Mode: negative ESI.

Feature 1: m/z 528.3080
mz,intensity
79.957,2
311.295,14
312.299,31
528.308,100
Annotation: Best ion formula, uncertain: C28H47O7S-. The selected precursor is its M+1 isotope peak. Observed at 463 s. Collision energy 30.

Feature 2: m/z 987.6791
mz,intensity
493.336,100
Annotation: Best ion formula, uncertain: C58H99O8S2-. This ion alone may not settle the call. Observed at 465 s. Collision energy 30.

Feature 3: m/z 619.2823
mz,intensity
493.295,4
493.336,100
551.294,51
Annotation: Candidate ion formulas, none certain: C29H49O10P2- 0.38. Observed at 466 s. Collision energy 30.

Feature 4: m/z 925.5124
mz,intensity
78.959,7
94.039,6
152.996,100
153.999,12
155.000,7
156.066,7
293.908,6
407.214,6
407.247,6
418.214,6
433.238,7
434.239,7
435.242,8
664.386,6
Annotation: [M-H]- of C45H82O15P2: DLCL 36:4, CCCCCC=CC=CCCCCCCCCC(=O)OCC(O)COP(=O)(O)OCC(O)COP(=O)(O)OCC(O)COC(=O)CCCCCCCCC=CC=CCCCCC, or an isomer much like it. Class: Glycerophospholipids. The selected precursor is its M+2 isotope peak. Observed at 466 s. Collision energy 30.

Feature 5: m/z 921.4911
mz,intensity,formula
78.959,7,O3P-
101.979,6,
148.815,13,
148.823,15,
148.832,32,
148.841,16,
148.851,13,
148.859,7,
152.996,100,C3H6O5P-
171.007,12,C3H8O6P-
180.925,6,
279.234,7,C18H31O2-
431.222,9,
433.236,12,
Annotation: Likely formula C45H80O15P2 ([M-H]-, ion C45H79O15P2-). This scan alone may not settle the call. Observed at 466 s. Collision energy 30.
Structure candidates for C45H80O15P2 [M-H]-, most likely first: CCC=CC=CC=CC=CCCCCCC(=O)OCC(O)COP(=O)(O)OCC(O)COP(=O)(O)OCC(O)COC(=O)CCCCCCCCCC=CCCCCCCCC (0.04); CCC=CC=CC=CC=CCCCCCCCC(=O)OCC(O)COP(=O)(O)OCC(O)COP(=O)(O)OCC(O)COC(=O)CCCCCCCCCC=CCCCCCC (0.03); CCC=CC=CC=CC=CC=CCCCCCC(=O)OCC(O)COP(=O)(O)OCC(O)COP(=O)(O)OCC(O)COC(=O)CCCCCCCCCCCCCCCCC (0.03); CCC=CC=CC=CCCCCCCCCCC(=O)OCC(O)COP(=O)(O)OCC(O)COP(=O)(O)OCC(O)COC(=O)CCCCCCCCC=CC=CCCCCC (0.03); not listed (0.87)

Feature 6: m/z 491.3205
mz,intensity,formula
76.027,1,
91.069,1,
96.960,16,HO4S-
97.135,1,
102.036,1,
125.854,1,
328.941,1,
335.858,1,
399.956,1,
491.320,100,precursor
Annotation: [M-H]- of C29H48O4S; a weak lead is CCC(C=CC(C)C1CCC2C3CC=C4CC(OS(=O)(=O)O)CCC4(C)C3CCC12C)C(C)C or something close to it. Class: Steroids and steroid derivatives. Observed at 467 s. Collision energy 30.
Structure candidates for C29H48O4S [M-H]-, most likely first: C=C(C)C(C)C(C)CC(C)C1CCC2C3CC=C4CC(OS(=O)(=O)O)CCC4(C)C3CCC12C (0.20); Hymenosulfate, CC(=CC(C)C1CCC2C3CC=C4CC(OS(=O)(=O)O)CCC4(C)C3CCC12C)C(C)C(C)C (0.11); CCC(C=CC(C)C1CCC2C3CC=C4CC(OS(=O)(=O)O)CCC4(C)C3CCC12C)C(C)C (0.08); C=C(C)C(C)C=CC(C)C1CCC2(C)C3CCC4CC(OS(=O)(=O)O)CCC4(C)C3CCC12C (0.03); not listed (0.58)

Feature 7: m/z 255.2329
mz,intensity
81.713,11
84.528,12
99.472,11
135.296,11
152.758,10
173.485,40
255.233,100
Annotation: Best ion formula, uncertain: C16H31O2-. This scan alone may not settle the call. Observed at 468 s. Collision energy 30.

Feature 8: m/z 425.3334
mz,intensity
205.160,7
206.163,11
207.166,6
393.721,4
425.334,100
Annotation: Best ion formula, uncertain: C29H43O2-. The selected precursor is its M+2 isotope peak. Observed at 469 s. Collision energy 30.

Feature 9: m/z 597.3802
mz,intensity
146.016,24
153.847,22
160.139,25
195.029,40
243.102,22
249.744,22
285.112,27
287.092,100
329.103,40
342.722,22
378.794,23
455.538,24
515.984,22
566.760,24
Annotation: Best ion formula, uncertain: C36H53O7-. Some main peaks are unassigned, so the spectrum may be mixed. Observed at 469 s. Collision energy 30.

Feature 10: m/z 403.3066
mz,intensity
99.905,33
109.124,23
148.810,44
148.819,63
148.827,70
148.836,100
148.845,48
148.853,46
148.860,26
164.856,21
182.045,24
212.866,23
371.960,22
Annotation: Best ion formula, uncertain: C22H43O6-. This scan alone may not settle the call. Some main peaks are unassigned, so the spectrum may be mixed. Observed at 470 s. Collision energy 30.

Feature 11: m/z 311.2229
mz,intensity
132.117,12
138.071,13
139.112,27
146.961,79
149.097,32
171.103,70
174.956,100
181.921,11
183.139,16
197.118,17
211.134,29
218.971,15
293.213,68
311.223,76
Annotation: Best ion formula, uncertain: C18H31O4-. May be an in-source fragment. Observed at 473 s. Collision energy 30.

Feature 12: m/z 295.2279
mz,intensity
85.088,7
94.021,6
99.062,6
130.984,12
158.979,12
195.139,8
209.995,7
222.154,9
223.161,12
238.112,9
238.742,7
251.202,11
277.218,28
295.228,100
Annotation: Ion formula C18H31O3-; adduct and structure open. Observed at 474 s. Collision energy 30.

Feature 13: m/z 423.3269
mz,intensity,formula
173.490,2,
205.160,29,C14H21O-
423.327,100,precursor
Annotation: Ion formula C29H43O2-; adduct and structure open. This scan alone may not settle the call. Observed at 475 s. Collision energy 30.

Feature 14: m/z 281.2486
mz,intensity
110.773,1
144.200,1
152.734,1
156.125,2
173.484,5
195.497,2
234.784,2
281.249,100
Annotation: Best ion formula, uncertain: C18H33O2-. This scan alone may not settle the call. Observed at 475 s. Collision energy 30.

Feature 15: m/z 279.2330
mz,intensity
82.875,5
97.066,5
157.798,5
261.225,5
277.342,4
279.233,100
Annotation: Best ion formula, uncertain: C18H31O2-. May be an in-source fragment. Observed at 476 s. Collision energy 30.

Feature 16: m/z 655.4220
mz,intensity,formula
99.866,10,
108.047,11,
188.064,9,
205.159,17,C14H21O-
277.181,79,C17H25O3-
288.756,11,
342.311,12,
347.222,80,C21H31O4-
395.245,12,C22H35O6-
399.914,11,
407.052,13,
437.255,100,C24H37O7-
526.901,11,
655.423,78,precursor
Annotation: [M-H]- of C39H60O8; a weak lead is CC(C)(C)c1cc(CCC(=O)OCC(CO)(CO)COC(=O)CCc2cc(C(C)(C)C)c(O)c(C(C)(C)C)c2)cc(C(C)(C)C)c1O or something close to it. Observed at 476 s. Collision energy 30.
Structure candidates for C39H60O8 [M-H]-, most likely first: CC(C)(C)c1cc(CCC(=O)OCC(CO)(CO)COC(=O)CCc2cc(C(C)(C)C)c(O)c(C(C)(C)C)c2)cc(C(C)(C)C)c1O (0.37); not listed (0.63)

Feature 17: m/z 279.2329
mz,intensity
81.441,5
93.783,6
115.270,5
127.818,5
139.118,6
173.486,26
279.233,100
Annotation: Ion formula C18H31O2-; adduct and structure open. This scan alone may not settle the call. Observed at 483 s. Collision energy 30.

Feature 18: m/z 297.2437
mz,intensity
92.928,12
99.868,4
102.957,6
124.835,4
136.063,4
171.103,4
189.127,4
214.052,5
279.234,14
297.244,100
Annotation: Best ion formula, uncertain: C18H33O3-. Observed at 488 s. Collision energy 30.

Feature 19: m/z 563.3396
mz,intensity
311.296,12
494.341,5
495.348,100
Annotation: Candidate ion formulas, none certain: C35H47O6- 0.76. If right, neutral C35H48O6, [M-H]-. The spectrum may be mixed. Observed at 489 s. Collision energy 30.

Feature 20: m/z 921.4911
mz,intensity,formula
152.996,100,C3H6O5P-
201.236,7,
213.884,7,
277.217,7,C18H29O2-
279.233,10,C18H31O2-
345.377,7,
409.445,9,
431.219,11,C21H36O7P-
433.237,12,
493.332,7,
504.661,8,
591.223,7,
653.863,8,
710.978,7,
Annotation: Likely formula C45H80O15P2 ([M-H]-, ion C45H79O15P2-). Class: Glycerophospholipids. Observed at 489 s. Collision energy 30.
Structure candidates for C45H80O15P2 [M-H]-, most likely first: CCC=CC=CC=CCCCCCCCCCC(=O)OCC(O)COP(=O)(O)OCC(O)COP(=O)(O)OCC(O)COC(=O)CCCCCCCCC=CC=CCCCCC (0.13); CCC=CC=CC=CC=CCCCCCCCC(=O)OCC(O)COP(=O)(O)OCC(O)COP(=O)(O)OCC(O)COC(=O)CCCCCCCCCC=CCCCCCC (0.05); CCC=CC=CC=CCCCCCCCC(=O)OCC(O)COP(=O)(O)OCC(O)COP(=O)(O)OCC(O)COC(=O)CCCCCCCCCC=CCC=CCCCCC (0.04); CCC=CC=CC=CC=CCCCCCC(=O)OCC(O)COP(=O)(O)OCC(O)COP(=O)(O)OCC(O)COC(=O)CCCCCCCCCC=CCCCCCCCC (0.04); CCC=CC=CC=CC=CC=CCCCCCC(=O)OCC(O)COP(=O)(O)OCC(O)COP(=O)(O)OCC(O)COC(=O)CCCCCCCCCCCCCCCCC (0.04); not listed (0.70)

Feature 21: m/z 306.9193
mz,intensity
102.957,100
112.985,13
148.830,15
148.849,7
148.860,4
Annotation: Reads as inorganic or metal-containing ion. Observed at 489 s. Collision energy 30.

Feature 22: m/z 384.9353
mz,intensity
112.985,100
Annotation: Probably not a sample metabolite as such: salt cluster ion, C6O6F9Na2-. Observed at 489 s. Collision energy 30.

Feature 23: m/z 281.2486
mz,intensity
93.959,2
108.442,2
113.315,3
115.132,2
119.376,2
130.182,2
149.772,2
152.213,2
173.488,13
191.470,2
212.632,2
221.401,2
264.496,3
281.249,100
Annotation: Best ion formula, uncertain: C18H33O2-. This scan alone may not settle the call. Observed at 490 s. Collision energy 30.

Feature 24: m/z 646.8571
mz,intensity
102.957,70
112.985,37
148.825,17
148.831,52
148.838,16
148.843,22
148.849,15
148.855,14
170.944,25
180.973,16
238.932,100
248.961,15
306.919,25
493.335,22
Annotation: Reads as inorganic or metal-containing ion. Observed at 492 s. Collision energy 30.

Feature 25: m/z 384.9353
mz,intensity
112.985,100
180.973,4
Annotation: Probably not a sample metabolite as such: salt cluster ion, C6O6F9Na2-. Observed at 497 s. Collision energy 30.

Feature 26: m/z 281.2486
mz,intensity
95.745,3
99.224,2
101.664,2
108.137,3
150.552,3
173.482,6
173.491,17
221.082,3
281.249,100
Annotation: Best ion formula, uncertain: C18H33O2-. This scan alone may not settle the call. Observed at 497 s. Collision energy 30.

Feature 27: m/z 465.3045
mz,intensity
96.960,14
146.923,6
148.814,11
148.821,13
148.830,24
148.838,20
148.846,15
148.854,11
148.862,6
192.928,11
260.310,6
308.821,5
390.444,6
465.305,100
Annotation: Ion formula C27H45O4S-; adduct and structure open. Observed at 498 s. Collision energy 30.

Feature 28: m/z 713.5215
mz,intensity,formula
134.151,8,
140.825,7,
255.233,16,C16H31O2-
295.228,37,C18H31O3-
302.966,7,
313.238,18,C18H33O4-
457.281,100,C24H41O8-
475.291,65,C24H43O9-
488.234,7,
493.337,44,C25H49O9-
517.877,7,
713.521,17,precursor
Annotation: Likely formula C40H74O10 ([M-H]-, ion C40H73O10-). Observed at 499 s. Collision energy 30.

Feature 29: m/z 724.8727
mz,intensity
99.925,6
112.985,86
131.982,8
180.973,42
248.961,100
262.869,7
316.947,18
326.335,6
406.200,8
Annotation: Probably not a sample metabolite as such: salt cluster ion, C11H7O18F6Na8-. Observed at 499 s. Collision energy 30.

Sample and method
Species: Helicoverpa armigera
MS platform: Thermo Fusion Tribrid Orbitrap
Preparation in this study: Lipids extracted from whole larvae with MTBE/methanol/water (Matyash); reversed-phase UPLC, Orbitrap Fusion Tribrid, ESI positive and negative modes, MS1 120,000 resolution, data-dependent MS/MS.
Sample: time: late response (48 h); method: negative mode; medium: artificial diet; material: whole larvae; treatment: artificial diet (control)
Data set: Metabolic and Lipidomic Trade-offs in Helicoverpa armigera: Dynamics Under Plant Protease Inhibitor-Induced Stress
